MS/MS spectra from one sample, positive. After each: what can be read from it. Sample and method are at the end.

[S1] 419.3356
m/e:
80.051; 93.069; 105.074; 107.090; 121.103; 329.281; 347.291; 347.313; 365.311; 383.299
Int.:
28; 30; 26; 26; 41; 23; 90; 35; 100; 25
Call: Best ion formula, uncertain: C23H47O6+. Much of the strong signal is not assigned to this ion. Observed at 6.3 min.

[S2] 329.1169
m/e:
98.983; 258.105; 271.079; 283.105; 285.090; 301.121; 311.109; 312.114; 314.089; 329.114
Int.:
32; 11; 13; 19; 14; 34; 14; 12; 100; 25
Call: Best ion formula, uncertain: C22H17O3+. Much of the strong signal is not assigned to this ion. Observed at 6.4 min.

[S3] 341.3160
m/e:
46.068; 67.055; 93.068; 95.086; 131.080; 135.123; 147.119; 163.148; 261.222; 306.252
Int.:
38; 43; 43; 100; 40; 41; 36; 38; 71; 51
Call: A weak lead: NAE 18:2, C20H37NO2, [M+NH4]+. (p = 0.63). Observed at 6.4 min.
Assigned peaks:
- 67.055 C5H7+
- 93.068 C7H9+
- 95.086 C7H11+
- 163.148 C12H19+ loss of C8H22N2O2

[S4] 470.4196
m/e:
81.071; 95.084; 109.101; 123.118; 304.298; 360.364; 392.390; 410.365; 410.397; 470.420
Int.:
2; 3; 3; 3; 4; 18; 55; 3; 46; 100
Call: Likely formula C28H55NO4 ([M+H]+, ion C28H56NO4+). (p = 0.89). Observed at 6.4 min.
Assigned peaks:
- 81.071 C6H9+
- 95.084 C7H11+
- 109.101 C8H13+
- 123.118 C9H15+
- 360.364 C25H46N+ loss of C3H10O4
- 392.390 C26H50NO+ loss of C2H6O3
- 410.365 C25H48NO3+ loss of C3H8O
- 410.397 C26H52NO2+ loss of C2H4O2
- 470.420 C28H56NO4+ (precursor)

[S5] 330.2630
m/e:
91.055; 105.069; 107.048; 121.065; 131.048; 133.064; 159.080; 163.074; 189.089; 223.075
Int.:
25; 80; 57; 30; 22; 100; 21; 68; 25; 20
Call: Best ion formula, uncertain: C18H36NO4+. (p = 0.77). Observed at 6.4 min.
Assigned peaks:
- 91.055 C7H7+
- 105.069 C8H9+
- 107.048 C7H7O+
- 121.065 C8H9O+
- 131.048 C9H7O+ loss of C9H29NO3
- 133.064 C9H9O+ loss of C9H27NO3
- 159.080 C11H11O+ loss of C7H25NO3
- 163.074 C10H11O2+ loss of C8H25NO2

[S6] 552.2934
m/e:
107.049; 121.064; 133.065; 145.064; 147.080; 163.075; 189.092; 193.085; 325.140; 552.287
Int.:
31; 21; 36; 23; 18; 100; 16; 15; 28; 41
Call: Best ion formula, uncertain: C32H42NO7+. (p = 0.80). Observed at 6.4 min.
Assigned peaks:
- 107.049 C7H7O+
- 121.064 C8H9O+
- 133.065 C9H9O+
- 145.064 C10H9O+
- 147.080 C10H11O+
- 163.075 C10H11O2+
- 189.092 C12H13O2+
- 193.085 C11H13O3+

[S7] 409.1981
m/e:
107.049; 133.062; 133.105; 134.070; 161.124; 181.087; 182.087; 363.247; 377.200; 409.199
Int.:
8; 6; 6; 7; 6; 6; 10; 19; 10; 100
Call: Composition C23H30NaO5+; not identified further. This ion alone may not settle the call. Observed at 6.4 min.

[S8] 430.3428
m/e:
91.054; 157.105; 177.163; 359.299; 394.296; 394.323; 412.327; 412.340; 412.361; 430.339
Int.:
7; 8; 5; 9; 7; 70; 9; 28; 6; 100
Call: Best ion formula, uncertain: C26H44N3O2+. (p = 0.51). Observed at 6.4 min.
Assigned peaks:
- 91.054 C7H7+
- 177.163 C13H21+
- 394.323 C26H40N3+ loss of 2 H2O
- 430.339 C26H44N3O2+ (precursor)

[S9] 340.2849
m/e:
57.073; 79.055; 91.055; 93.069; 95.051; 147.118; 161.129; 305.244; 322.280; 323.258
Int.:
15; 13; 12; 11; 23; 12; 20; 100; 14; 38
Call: Composition C20H38NO3+; not identified further. Observed at 6.4 min.

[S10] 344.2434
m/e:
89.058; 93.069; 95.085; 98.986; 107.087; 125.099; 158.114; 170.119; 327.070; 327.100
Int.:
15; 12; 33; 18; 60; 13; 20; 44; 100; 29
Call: Best ion formula, uncertain: C18H34NO5+. Much of the strong signal is not assigned to this ion. Observed at 6.4 min.

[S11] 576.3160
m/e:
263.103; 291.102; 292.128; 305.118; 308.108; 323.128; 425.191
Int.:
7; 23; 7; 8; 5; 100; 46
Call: Best ion formula, uncertain: C31H46NO9+. Much of the strong signal is not assigned to this ion. Observed at 6.4 min.

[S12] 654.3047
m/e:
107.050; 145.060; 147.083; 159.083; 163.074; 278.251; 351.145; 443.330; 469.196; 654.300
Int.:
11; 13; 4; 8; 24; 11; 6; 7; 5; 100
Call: Likely formula C39H40O8 ([M+NH4]+, ion C39H44NO8+). This scan alone may not settle the call. (p = 0.86). Observed at 6.4 min.
Assigned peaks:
- 107.050 C7H7O+
- 163.074 C10H11O2+
- 351.145 C18H23O7+
- 654.300 C39H44NO8+ (precursor)

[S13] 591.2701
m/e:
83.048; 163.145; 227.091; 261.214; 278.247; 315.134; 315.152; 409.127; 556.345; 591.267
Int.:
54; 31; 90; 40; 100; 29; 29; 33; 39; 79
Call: No annotation. Observed at 6.5 min.

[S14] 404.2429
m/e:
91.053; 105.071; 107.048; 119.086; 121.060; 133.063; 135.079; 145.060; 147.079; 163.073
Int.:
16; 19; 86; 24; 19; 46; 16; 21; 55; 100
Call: Composition C23H34NO5+; not identified further. (p = 0.98). Observed at 6.5 min.
Assigned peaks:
- 91.053 C7H7+
- 105.071 C8H9+
- 107.048 C7H7O+
- 119.086 C9H11+
- 133.063 C9H9O+
- 147.079 C10H11O+

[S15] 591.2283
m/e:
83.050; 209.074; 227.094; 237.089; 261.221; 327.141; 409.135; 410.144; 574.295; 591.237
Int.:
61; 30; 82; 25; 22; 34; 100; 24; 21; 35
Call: Small ions: 83.050 C5H7O+. Observed at 6.5 min.

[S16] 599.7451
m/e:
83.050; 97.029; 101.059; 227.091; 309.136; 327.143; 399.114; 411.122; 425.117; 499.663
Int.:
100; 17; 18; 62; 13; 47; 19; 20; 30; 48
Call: Small ions: 97.029 C5H5O2+, 83.050 C5H7O+. Observed at 6.5 min.

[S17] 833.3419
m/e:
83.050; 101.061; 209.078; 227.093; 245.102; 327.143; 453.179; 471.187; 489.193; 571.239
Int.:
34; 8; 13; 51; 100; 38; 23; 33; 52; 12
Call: Best ion formula, uncertain: C38H57O20+. (p = 0.79). Observed at 6.5 min.
Assigned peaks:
- 83.050 C5H7O+
- 101.061 C5H9O2+
- 227.093 C11H15O5+
- 245.102 C11H17O6+
- 327.143 C16H23O7+
- 471.187 C22H31O11+
- 489.193 C22H33O12+
- 571.239 C27H39O13+

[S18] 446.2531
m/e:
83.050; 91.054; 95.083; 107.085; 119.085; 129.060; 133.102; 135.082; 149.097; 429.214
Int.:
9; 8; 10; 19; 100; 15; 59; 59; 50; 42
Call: Likely formula C25H32O6 ([M+NH4]+, ion C25H36NO6+). (p = 0.78). Observed at 6.5 min.
Assigned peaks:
- 83.050 C5H7O+
- 91.054 C7H7+
- 107.085 C8H11+
- 119.085 C9H11+
- 133.102 C10H13+
- 149.097 C10H13O+
Ranked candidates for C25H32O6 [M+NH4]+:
- Cc1ccc(C2OC3COC(c4ccc(C(C)C)cc4)OC3C(C(O)CO)O2)cc1C (0.12)
- Cc1ccc(C2OCC3OC(c4ccc(C(C)C)cc4)OC(C(O)CO)C3O2)cc1C (0.04)
- not listed (0.84)

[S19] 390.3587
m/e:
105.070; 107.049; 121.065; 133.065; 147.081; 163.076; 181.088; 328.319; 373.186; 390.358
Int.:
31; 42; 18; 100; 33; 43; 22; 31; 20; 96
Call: Best ion formula, uncertain: C22H48NO4+. Observed at 6.5 min.

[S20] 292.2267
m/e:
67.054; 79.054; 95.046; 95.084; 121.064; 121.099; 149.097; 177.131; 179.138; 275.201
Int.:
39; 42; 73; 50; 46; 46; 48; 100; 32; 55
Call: Precursor loses NH3 to 275.201. Small ions: 67.054 C5H7+. Observed at 6.5 min.

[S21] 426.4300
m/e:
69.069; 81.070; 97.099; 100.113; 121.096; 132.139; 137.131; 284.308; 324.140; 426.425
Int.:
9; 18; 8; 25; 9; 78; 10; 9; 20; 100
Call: Ranked ion formulas (unconfirmed): C27H56NO2+ (68% of fragment height). The first would be C27H55NO2 as [M+H]+. If C27H56NO2+: assigned ions: 137.131 C10H17+, 132.139 C7H18NO+, 100.113 C6H14N+, 81.070 C6H9+, 69.069 C5H9+. Observed at 6.5 min.

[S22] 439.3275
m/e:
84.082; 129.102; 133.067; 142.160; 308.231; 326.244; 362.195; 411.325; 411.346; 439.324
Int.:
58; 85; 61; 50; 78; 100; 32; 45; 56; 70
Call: Small ions: 142.160 C9H20N+, 84.082 C5H10N+. Often a marker: 84.082 (lysine or pipecolate immonium); isomers are possible. Ranked ion formulas (unconfirmed): C23H43N4O4+ (70% of fragment height). Observed at 6.5 min.

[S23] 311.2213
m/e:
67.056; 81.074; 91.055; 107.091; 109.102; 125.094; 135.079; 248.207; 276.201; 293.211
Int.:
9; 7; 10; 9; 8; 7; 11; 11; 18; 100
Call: A weak lead: FA 18:3;O2, C18H30O4, [M+H]+. (p = 0.56). Observed at 6.6 min.
Assigned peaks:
- 67.056 C5H7+
- 91.055 C7H7+
- 109.102 C8H13+
- 135.079 C9H11O+ loss of C9H20O3
- 293.211 C18H29O3+ loss of H2O

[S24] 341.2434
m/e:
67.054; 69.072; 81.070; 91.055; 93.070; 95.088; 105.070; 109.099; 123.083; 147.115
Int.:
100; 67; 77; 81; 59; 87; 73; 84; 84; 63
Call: Small ions: 105.070 C8H9+, 81.070 C6H9+, 67.054 C5H7+. Observed at 6.6 min.

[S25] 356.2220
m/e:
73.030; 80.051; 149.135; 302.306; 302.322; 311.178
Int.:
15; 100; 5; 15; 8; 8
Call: Best ion formula, uncertain: C22H30NO3+. This ion alone may not settle the call. Much of the strong signal is not assigned to this ion. Observed at 6.6 min.

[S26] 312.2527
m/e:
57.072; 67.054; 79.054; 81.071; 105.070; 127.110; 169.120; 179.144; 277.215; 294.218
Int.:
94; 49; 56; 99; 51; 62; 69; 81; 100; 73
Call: Composition C18H34NO3+; not identified further. This scan alone may not settle the call. (p = 0.98). Observed at 6.6 min.
Assigned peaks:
- 67.054 C5H7+
- 79.054 C6H7+
- 81.071 C6H9+
- 105.070 C8H9+
- 127.110 C8H15O+ loss of C10H19NO2
- 179.144 C12H19O+ loss of C6H15NO2
- 277.215 C18H29O2+ loss of H2O + NH3

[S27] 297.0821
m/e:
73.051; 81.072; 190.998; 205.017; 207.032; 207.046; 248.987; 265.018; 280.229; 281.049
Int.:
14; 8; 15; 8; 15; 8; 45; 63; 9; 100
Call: Likely siloxane background ion. (p = 0.95). Observed at 6.6 min.

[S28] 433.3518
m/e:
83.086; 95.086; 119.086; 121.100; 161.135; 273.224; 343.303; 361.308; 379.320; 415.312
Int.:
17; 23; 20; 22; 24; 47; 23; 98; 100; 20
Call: Best ion formula, uncertain: C24H49O6+. (p = 0.63). Observed at 6.6 min.
Assigned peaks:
- 83.086 C6H11+
- 95.086 C7H11+
- 119.086 C9H11+
- 361.308 C24H41O2+ loss of H8O4
- 379.320 C24H43O3+ loss of 3 H2O
Ranked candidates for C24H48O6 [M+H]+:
- Tetrasclerol F, CCCCCCCCCC(O)C(O)CCC(O)C(O)CCCCCCCCC(=O)O (0.38)
- not listed (0.62)

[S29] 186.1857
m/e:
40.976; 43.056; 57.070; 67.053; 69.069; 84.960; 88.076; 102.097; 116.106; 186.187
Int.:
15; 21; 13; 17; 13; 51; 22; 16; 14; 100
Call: Likely formula C11H23NO ([M+H]+, ion C11H24NO+). Observed at 6.6 min.

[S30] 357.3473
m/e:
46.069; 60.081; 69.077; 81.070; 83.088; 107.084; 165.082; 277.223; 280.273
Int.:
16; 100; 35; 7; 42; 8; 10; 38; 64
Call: Best ion formula, uncertain: C21H45N2O2+. This scan alone may not settle the call. (p = 0.81). Observed at 6.6 min.
Assigned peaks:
- 60.081 C3H10N+
- 81.070 C6H9+

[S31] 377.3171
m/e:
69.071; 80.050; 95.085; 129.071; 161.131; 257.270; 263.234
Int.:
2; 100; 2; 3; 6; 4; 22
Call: Best ion formula, uncertain: C23H41N2O2+. (p = 0.68). Observed at 6.6 min.
Assigned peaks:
- 80.050 C5H6N+
- 161.131 C12H17+
- 263.234 C18H31O+ loss of C5H10N2O

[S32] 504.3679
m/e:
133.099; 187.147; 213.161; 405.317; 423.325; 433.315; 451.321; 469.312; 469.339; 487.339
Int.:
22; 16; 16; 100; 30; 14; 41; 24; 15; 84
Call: Best ion formula, uncertain: C30H50NO5+. (p = 0.84). Observed at 6.6 min.
Assigned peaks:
- 187.147 C14H19+
- 405.317 C29H41O+ loss of CH9NO4
- 423.325 C29H43O2+ loss of CH7NO3
- 451.321 C30H43O3+ loss of 2 H2O + NH3
- 487.339 C30H47O5+ loss of NH3

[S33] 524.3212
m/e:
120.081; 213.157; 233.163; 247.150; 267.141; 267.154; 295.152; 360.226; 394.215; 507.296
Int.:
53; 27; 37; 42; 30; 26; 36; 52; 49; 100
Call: Best ion formula, uncertain: C29H42N5O4+. (p = 0.64). Observed at 6.7 min.
Assigned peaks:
- 120.081 C8H10N+
- 247.150 C19H19+
- 360.226 C20H30N3O3+ loss of C9H12N2O
- 507.296 C29H39N4O4+ loss of NH3

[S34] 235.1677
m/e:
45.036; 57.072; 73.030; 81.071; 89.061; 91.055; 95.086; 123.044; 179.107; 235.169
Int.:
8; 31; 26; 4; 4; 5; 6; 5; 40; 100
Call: Likely formula C15H22O2 ([M+H]+, ion C15H23O2+). (p = 0.84). Observed at 6.7 min.
Assigned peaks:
- 73.030 C3H5O2+ loss of C12H18
- 81.071 C6H9+ loss of C9H14O2
- 91.055 C7H7+ loss of C8H16O2
- 95.086 C7H11+ loss of C8H12O2
- 123.044 C7H7O2+ loss of C8H16
- 179.107 C11H15O2+ loss of C4H8
- 235.169 C15H23O2+ (precursor)

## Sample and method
Source given for the study: unidentified soil organisms
Acquired on: TripleTOF 5600
Study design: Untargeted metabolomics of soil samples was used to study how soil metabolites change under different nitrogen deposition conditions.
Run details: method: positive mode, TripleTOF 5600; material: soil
Title: Nitrogen deposition soil samples
MassIVE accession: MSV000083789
